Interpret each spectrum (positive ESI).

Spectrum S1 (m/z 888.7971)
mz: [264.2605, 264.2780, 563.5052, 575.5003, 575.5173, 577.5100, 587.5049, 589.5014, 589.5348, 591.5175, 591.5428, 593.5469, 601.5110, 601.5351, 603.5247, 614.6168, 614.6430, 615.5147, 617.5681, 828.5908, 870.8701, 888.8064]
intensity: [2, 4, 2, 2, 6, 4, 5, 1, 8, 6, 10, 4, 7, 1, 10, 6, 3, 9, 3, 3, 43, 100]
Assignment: Tentative composition C56H106NO6+. RT = 635 s

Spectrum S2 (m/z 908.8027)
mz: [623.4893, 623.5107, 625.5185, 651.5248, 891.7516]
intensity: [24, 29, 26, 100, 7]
ion: ["C40H65NO4+•", null, "C41H69O4+", "C42H69NO4+•", null]
Assignment: Tentative composition C59H106NO5+. RT = 642 s

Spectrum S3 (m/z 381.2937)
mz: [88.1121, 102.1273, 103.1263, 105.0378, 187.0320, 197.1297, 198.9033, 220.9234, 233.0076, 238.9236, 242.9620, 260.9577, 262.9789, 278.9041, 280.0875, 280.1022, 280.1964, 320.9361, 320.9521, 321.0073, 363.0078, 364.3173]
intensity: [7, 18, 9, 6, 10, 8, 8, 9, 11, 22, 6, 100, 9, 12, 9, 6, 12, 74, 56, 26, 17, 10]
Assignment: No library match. No formula scored well. Small ions: 102.1273 C6H16N+, 88.1121 C5H14N+. RT = 720 s

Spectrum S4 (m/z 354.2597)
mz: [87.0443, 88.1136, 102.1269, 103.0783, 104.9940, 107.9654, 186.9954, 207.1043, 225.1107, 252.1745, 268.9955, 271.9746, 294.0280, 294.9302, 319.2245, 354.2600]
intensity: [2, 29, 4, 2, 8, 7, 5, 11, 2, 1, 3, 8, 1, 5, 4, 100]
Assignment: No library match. No formula scored well. Neutral losses: H2O + NH3 to 319.2245. Small ions: 102.1269 C6H16N+, 87.0443 C4H7O2+. RT = 729 s

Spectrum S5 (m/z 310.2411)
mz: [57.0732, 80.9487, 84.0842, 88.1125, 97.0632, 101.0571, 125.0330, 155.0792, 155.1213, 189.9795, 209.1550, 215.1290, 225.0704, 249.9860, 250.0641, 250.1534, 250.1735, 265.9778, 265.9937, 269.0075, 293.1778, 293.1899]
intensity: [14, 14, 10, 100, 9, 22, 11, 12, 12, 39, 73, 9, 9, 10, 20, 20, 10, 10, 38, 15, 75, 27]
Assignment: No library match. No formula scored well. Small ions: 88.1125 C5H14N+. RT = 755 s

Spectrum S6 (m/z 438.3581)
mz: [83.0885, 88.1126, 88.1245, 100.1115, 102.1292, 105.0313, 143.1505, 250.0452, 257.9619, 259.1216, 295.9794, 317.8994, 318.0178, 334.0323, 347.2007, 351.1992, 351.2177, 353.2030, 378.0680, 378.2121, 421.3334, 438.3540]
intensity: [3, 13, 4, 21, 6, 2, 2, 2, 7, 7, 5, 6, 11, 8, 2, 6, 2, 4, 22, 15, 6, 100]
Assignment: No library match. No formula scored well. Neutral losses: NH3 to 421.3334. Small ions: 100.1115 C6H14N+, 88.1126 C5H14N+. RT = 756 s

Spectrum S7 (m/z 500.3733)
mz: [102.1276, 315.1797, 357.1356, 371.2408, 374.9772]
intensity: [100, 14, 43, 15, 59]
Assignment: Tentative composition C31H50NO4+. RT = 759 s

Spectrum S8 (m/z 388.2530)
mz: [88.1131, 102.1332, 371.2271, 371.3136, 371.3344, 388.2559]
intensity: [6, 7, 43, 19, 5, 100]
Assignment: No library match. No formula scored well. Neutral losses: NH3 to 371.2271. Small ions: 88.1131 C5H14N+. RT = 778 s

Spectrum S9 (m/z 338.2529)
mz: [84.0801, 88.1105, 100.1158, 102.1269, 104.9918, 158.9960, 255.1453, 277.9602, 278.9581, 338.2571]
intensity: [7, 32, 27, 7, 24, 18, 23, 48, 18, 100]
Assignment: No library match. No formula scored well. Small ions: 102.1269 C6H16N+, 84.0801 C5H10N+. RT = 789 s

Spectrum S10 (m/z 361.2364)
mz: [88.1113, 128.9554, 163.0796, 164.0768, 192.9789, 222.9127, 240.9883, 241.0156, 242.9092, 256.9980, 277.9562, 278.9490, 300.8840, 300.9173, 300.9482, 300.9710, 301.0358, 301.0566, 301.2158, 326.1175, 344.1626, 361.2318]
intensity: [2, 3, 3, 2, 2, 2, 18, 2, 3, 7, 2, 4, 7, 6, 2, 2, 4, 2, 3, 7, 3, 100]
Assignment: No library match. No formula scored well. Neutral losses: C2H4O2 to 301.2158. Small ions: 88.1113 C5H14N+. RT = 793 s

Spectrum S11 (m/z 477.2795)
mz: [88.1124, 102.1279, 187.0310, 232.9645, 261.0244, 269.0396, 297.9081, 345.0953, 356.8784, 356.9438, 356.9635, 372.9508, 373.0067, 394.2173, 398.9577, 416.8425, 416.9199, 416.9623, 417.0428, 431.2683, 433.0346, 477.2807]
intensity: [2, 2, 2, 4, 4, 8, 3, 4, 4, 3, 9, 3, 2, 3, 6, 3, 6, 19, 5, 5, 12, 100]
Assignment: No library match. No formula scored well. Small ions: 102.1279 C6H16N+, 88.1124 C5H14N+. RT = 802 s

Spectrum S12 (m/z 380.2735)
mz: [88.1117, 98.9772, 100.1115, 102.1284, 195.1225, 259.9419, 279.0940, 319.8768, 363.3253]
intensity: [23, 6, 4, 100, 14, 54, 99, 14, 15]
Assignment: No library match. No formula scored well. Small ions: 102.1284 C6H16N+, 88.1117 C5H14N+. RT = 871 s

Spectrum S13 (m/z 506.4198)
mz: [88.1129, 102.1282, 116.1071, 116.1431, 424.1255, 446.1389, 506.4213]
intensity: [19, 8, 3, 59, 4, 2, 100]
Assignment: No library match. Candidate ion formulas, none certain: C31H56NO4+ 0.81. If right, neutral C31H55NO4, [M+H]+. If C31H56NO4+: peaks explained: 116.1431 C7H18N+, 116.1071 C6H14NO+, 102.1282 C6H16N+, 88.1129 C5H14N+. RT = 876 s

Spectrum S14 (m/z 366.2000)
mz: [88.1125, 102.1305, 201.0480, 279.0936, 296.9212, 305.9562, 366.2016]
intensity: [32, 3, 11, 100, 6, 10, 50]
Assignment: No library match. Candidate ion formulas, none certain: C22H28N3S+ 0.71. If C22H28N3S+: peaks explained: 279.0936 C17H15N2S+, 201.0480 C11H9N2S+, 88.1125 C5H14N+. RT = 881 s

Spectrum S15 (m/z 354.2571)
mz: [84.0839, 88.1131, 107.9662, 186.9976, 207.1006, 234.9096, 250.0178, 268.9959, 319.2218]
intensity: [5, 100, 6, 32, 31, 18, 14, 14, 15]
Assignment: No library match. No formula scored well. Neutral losses: H2O + NH3 to 319.2218. Small ions: 88.1131 C5H14N+. RT = 946 s

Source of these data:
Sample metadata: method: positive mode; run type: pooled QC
Data set: Metabolomics Workbench ST000671 - GNPS - LCR/HCR rat mitochondrial study
